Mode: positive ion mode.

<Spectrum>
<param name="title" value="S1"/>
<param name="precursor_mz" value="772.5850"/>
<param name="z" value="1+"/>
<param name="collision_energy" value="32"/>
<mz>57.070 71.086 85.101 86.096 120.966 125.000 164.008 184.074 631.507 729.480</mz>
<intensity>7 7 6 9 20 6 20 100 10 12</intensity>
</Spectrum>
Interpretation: C43H83NO8P+; most likely C43H82NO8P as [M+H]+. No structure assigned. (p = 0.90) The spectrum may be mixed. Observed at 1111 s.
Fragment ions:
- 57.070: C4H9+
- 71.086: C5H11+
- 85.101: C6H13+
- 86.096: C5H12N+
- 125.000: C2H6O4P+
- 184.074: C5H15NO4P+
- 631.507: C36H72O6P+

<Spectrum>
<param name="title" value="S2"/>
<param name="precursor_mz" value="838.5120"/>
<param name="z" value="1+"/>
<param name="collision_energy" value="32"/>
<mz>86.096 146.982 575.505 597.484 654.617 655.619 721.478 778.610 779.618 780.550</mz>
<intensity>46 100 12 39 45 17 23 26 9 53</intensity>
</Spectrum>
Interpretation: Small ions: 86.096 C5H12N+. Possible markers: 86.096 (leucine or isoleucine immonium). Observed at 1092 s.

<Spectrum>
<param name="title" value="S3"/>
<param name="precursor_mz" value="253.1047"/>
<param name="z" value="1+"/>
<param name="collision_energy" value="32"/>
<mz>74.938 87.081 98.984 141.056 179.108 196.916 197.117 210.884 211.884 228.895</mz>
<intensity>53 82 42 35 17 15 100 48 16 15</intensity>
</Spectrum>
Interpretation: Small ions: 87.081 C5H11O+. The spectrum may be mixed. Observed at 1081 s.

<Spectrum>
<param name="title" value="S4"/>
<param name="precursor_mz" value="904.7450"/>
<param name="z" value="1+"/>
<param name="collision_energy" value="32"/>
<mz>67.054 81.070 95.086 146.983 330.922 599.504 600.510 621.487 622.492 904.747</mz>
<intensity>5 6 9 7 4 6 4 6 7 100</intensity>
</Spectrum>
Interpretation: Small ions: 95.086 C7H11+, 81.070 C6H9+, 67.054 C5H7+. Observed at 1113 s.

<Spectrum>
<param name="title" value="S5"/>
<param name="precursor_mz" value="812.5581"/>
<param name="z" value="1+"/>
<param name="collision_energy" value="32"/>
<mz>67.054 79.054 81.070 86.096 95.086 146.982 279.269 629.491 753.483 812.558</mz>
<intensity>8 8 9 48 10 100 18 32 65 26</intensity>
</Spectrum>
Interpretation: Probably PC O-38:7, C46H80NO7P, as [M+Na]+. (p = 0.85). Observed at 1100 s.
Fragment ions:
- 67.054: C5H7+
- 79.054: C6H7+
- 81.070: C6H9+
- 86.096: C5H12N+
- 95.086: C7H11+
- 146.982: C2H5NaO4P+
- 279.269: C19H35O+
- 753.483: C43H71NaO7P+ (loss of C3H9N)
- 812.558: precursor

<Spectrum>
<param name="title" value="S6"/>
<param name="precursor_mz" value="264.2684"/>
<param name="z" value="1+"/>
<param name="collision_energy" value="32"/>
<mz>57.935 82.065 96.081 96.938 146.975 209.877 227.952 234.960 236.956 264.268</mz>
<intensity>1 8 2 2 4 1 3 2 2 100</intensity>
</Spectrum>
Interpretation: Ion formula C18H34N+; adduct and structure open. Possibly formed in the source. Observed at 1093 s.

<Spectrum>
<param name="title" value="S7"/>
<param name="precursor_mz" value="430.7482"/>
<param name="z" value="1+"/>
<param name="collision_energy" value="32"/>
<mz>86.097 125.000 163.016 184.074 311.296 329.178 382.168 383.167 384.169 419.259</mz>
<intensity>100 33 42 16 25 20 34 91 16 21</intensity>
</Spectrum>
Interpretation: Small ions: 86.097 C5H12N+. Observed at 1085 s.

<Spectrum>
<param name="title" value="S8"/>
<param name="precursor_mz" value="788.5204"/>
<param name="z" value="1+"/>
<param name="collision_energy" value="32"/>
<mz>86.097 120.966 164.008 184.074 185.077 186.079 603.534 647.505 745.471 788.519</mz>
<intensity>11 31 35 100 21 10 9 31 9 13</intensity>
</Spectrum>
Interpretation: Tentative composition C43H76NNaO8P+. A better scan would help confirm this. (p = 0.82). Observed at 1099 s.
Fragment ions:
- 86.097: C5H12N+
- 164.008: C2H8NNaO4P+
- 647.505: C39H70NO4P+•
- 788.519: precursor

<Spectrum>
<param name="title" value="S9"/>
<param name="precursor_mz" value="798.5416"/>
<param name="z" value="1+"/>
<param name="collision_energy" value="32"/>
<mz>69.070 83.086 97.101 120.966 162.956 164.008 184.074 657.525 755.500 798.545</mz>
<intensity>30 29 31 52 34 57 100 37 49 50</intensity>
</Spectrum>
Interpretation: Tentative composition C42H82KNO8P+. Another ion of the same compound would help confirm this. (p = 0.88). Observed at 1116 s.
Fragment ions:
- 69.070: C5H9+
- 83.086: C6H11+
- 97.101: C7H13+
- 162.956: C2H5KO4P+
- 755.500: C40H77KO8P+ (loss of C2H5N)
- 798.545: precursor

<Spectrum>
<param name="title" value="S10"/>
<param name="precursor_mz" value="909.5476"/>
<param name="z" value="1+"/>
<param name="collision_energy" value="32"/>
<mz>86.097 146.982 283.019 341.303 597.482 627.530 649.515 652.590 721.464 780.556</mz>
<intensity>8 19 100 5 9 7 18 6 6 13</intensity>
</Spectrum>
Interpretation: A weak lead: PI 38:4, C47H83O13P, [M+Na]+. (p = 0.52). Observed at 1091 s.
Fragment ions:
- 146.982: C2H5NaO4P+
- 283.019: C6H13NaO9P+

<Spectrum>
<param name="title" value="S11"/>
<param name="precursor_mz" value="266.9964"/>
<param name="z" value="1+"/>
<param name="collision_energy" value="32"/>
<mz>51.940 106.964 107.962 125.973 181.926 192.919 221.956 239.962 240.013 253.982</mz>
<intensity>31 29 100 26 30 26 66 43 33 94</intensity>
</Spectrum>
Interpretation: Likely inorganic or metal-containing ion. (p = 0.80). Observed at 1104 s.

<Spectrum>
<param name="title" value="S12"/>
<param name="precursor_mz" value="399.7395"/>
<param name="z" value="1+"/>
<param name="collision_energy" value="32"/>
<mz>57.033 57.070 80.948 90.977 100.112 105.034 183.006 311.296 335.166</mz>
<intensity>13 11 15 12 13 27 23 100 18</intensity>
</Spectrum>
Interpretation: Small ions: 100.112 C6H14N+, 57.070 C4H9+, 57.033 C3H5O+. Observed at 1132 s.

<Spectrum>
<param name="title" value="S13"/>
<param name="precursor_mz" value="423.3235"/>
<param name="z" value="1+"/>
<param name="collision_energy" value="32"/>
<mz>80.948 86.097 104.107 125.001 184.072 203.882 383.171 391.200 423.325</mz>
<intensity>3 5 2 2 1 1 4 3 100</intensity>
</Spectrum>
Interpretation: Small ions: 104.107 C5H14NO+, 86.097 C5H12N+. Possible markers: 104.107 (choline). Observed at 1110 s.

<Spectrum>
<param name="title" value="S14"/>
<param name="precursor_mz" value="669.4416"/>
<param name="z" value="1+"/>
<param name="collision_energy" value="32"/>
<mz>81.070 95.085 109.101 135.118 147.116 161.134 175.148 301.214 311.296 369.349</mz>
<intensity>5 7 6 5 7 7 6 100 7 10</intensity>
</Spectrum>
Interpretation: Ion formula C42H63NaO3P+; adduct and structure open. Another ion of the same compound would help confirm this. Observed at 1135 s.

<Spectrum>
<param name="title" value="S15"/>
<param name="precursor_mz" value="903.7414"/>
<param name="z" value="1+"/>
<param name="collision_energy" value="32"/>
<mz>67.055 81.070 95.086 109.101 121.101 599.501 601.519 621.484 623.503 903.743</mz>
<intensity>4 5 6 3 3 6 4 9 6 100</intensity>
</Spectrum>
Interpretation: Small ions: 121.101 C9H13+, 109.101 C8H13+, 95.086 C7H11+, 81.070 C6H9+, 67.055 C5H7+. Observed at 1089 s.

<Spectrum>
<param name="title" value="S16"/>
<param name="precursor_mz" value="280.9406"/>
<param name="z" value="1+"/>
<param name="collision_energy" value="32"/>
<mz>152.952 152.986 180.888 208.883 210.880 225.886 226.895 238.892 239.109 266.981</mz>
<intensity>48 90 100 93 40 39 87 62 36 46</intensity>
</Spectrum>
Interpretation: Likely inorganic or metal-containing ion. (p = 0.80) The spectrum may be mixed. Observed at 1092 s.

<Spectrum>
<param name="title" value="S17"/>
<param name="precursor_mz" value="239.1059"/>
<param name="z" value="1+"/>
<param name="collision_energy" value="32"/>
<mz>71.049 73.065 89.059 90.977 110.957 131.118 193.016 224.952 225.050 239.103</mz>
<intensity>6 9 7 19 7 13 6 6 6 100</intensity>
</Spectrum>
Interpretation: Small ions: 131.118 C6H15N2O+, 89.059 C4H9O2+, 73.065 C4H9O+, 71.049 C4H7O+. Possible markers: 89.059 (polyethylene glycol unit). The spectrum may be mixed. Observed at 1092 s.

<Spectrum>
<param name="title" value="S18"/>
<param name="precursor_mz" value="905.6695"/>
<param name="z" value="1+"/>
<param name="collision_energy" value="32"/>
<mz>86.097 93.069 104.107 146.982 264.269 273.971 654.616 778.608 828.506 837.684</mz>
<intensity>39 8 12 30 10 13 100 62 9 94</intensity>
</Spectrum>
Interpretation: Small ions: 104.107 C5H14NO+, 86.097 C5H12N+. Observed at 1079 s.

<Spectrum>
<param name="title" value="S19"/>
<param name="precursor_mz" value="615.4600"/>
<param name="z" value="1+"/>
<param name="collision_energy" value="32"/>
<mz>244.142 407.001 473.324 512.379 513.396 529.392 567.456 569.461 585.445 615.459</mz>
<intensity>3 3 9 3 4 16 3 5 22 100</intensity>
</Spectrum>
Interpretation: Precursor loses CH4S to 567.456. Observed at 1118 s.

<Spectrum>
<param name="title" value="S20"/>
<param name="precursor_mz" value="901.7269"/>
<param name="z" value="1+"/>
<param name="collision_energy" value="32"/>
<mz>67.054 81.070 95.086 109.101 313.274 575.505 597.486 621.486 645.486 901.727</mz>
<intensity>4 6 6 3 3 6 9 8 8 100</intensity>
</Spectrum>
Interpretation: Tentative composition C57H98NaO6+. Observed at 1138 s.
Fragment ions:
- 67.054: C5H7+
- 81.070: C6H9+
- 95.086: C7H11+
- 109.101: C8H13+
- 313.274: C19H37O3+
- 575.505: C37H67O4+
- 597.486: C37H66NaO4+
- 621.486: C39H66NaO4+
- 645.486: C41H66NaO4+
- 901.727: precursor

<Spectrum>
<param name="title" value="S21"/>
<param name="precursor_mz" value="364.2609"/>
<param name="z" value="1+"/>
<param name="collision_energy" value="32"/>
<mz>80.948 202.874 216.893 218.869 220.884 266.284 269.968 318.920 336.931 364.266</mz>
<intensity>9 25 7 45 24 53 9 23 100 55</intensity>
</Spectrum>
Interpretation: Precursor loses H3PO4 to 266.284. The spectrum may be mixed. Observed at 1139 s.

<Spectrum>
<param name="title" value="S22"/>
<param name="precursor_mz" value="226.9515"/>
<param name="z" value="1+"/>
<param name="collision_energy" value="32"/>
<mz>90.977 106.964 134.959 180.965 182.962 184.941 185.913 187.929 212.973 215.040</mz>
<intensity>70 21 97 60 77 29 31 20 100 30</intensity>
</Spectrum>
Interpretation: Likely inorganic or metal-containing ion. (p = 0.80) The spectrum may be mixed. Observed at 1146 s.

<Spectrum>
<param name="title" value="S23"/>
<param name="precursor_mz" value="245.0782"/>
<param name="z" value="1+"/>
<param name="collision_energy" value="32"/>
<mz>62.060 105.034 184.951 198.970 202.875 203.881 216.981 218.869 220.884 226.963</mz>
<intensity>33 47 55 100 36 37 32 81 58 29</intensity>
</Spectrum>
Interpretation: Small ions: 62.060 C2H8NO+. The spectrum may be mixed. Observed at 1132 s.

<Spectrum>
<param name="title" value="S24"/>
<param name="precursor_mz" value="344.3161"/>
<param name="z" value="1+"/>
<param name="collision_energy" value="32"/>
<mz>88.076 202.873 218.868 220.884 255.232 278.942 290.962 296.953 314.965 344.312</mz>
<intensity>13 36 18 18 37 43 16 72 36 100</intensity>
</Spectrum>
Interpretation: Small ions: 88.076 C4H10NO+. The spectrum may be mixed. Observed at 1086 s.

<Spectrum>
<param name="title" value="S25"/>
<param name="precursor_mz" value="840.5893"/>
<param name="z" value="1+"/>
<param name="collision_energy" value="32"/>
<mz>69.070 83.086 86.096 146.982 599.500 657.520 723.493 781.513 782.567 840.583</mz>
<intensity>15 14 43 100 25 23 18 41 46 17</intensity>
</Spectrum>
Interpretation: Probably PC O-40:7, C48H84NO7P, as [M+Na]+. (p = 0.75). Observed at 1114 s.
Fragment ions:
- 69.070: C5H9+
- 83.086: C6H11+
- 86.096: C5H12N+
- 146.982: C2H5NaO4P+
- 599.500: C37H68NaO4+
- 781.513: C45H75NaO7P+ (loss of C3H9N)
- 840.583: precursor

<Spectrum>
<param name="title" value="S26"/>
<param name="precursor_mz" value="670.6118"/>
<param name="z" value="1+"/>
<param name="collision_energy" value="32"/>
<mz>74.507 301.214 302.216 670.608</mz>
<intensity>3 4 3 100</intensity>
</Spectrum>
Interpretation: Ion formula C42H81NNaO3+; adduct and structure open. Another ion of the same compound would help confirm this. Observed at 1082 s.

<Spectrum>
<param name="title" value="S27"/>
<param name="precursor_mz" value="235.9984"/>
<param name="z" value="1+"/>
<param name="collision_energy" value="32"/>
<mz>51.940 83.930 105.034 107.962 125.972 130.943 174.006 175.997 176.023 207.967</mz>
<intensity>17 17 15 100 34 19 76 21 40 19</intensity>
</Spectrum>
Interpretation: Likely inorganic or metal-containing ion. (p = 0.80) The spectrum may be mixed. Observed at 1081 s.

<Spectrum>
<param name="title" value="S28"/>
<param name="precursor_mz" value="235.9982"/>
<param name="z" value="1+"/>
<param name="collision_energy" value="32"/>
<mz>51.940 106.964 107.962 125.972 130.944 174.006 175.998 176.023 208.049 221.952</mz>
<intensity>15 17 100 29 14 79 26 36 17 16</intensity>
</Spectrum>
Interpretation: Likely inorganic or metal-containing ion. (p = 0.80) The spectrum may be mixed. Observed at 1138 s.

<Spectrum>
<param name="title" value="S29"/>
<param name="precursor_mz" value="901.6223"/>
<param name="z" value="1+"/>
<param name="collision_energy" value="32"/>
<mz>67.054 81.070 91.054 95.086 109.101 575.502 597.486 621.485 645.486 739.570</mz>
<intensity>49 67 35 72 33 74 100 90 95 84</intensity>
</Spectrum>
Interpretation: Precursor loses C6H10O5 to 739.570. Small ions: 109.101 C8H13+, 95.086 C7H11+, 91.054 C7H7+, 81.070 C6H9+, 67.054 C5H7+. Possible markers: 91.054 (benzyl or tropylium). The spectrum may be mixed. Observed at 1132 s.

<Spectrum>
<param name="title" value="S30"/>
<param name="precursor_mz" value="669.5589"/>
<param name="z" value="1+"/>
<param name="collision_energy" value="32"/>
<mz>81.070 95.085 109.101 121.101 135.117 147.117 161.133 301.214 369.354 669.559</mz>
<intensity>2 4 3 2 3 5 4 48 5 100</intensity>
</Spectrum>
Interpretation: A weak lead: CE 18:3, C45H74O2, [M+Na]+. (p = 0.53). Observed at 1110 s.
Fragment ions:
- 81.070: C6H9+
- 95.085: C7H11+
- 109.101: C8H13+
- 135.117: C10H15+
- 147.117: C11H15+
- 161.133: C12H17+
- 301.214: C18H30NaO2+
- 669.559: precursor

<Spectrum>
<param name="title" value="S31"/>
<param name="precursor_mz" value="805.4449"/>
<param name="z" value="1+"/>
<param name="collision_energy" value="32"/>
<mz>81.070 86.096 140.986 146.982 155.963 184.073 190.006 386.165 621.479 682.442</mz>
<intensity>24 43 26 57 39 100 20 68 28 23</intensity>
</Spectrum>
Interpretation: Small ions: 86.096 C5H12N+, 81.070 C6H9+. Observed at 1102 s.

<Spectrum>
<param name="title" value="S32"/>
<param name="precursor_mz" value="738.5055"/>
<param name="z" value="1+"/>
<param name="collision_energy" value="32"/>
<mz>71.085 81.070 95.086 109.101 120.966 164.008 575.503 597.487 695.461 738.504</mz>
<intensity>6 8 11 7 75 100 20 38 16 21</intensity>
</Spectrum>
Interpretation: C39H74NNaO8P+; most likely C39H74NO8P as [M+Na]+. No structure assigned. Class: Glycerophospholipids. (p = 0.89). Observed at 1094 s.
Fragment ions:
- 71.085: C5H11+
- 81.070: C6H9+
- 95.086: C7H11+
- 109.101: C8H13+
- 164.008: C2H8NNaO4P+
- 695.461: C37H69NaO8P+ (loss of C2H5N)
- 738.504: precursor

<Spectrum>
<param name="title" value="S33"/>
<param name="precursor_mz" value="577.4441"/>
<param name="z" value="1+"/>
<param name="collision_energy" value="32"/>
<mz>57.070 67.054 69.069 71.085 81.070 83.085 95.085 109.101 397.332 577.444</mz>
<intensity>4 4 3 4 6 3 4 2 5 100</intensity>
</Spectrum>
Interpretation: Tentative composition C33H62NaO6+. Observed at 1109 s.
Fragment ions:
- 57.070: C4H9+
- 67.054: C5H7+
- 69.069: C5H9+
- 71.085: C5H11+
- 81.070: C6H9+
- 83.085: C6H11+
- 95.085: C7H11+
- 109.101: C8H13+
- 397.332: C24H45O4+
- 577.444: precursor

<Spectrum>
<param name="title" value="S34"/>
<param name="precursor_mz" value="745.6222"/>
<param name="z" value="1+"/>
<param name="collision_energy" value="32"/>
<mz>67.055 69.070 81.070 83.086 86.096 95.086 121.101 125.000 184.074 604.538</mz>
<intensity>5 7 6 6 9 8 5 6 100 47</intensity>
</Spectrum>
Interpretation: Probably SM 37:1;O2, C42H85N2O6P, as [M+H]+. (p = 0.74) The spectrum may be mixed. Observed at 1125 s.
Fragment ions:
- 67.055: C5H7+
- 69.070: C5H9+
- 81.070: C6H9+
- 83.086: C6H11+
- 86.096: C5H12N+
- 95.086: C7H11+
- 121.101: C9H13+
- 125.000: C2H6O4P+
- 184.074: C5H15NO4P+

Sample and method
Organism or sample type: Homo sapiens
Instrument: Thermo Q Exactive HF-X Orbitrap
This injection: clinical group: low semen quality; material: seminal plasma; birth outcome: Live birth; chromatography: Reversed phase; Acquity UPLC HSS T3 C18 (100 x 2.1mm, 1.8um); seminal quality: LSQ
Project: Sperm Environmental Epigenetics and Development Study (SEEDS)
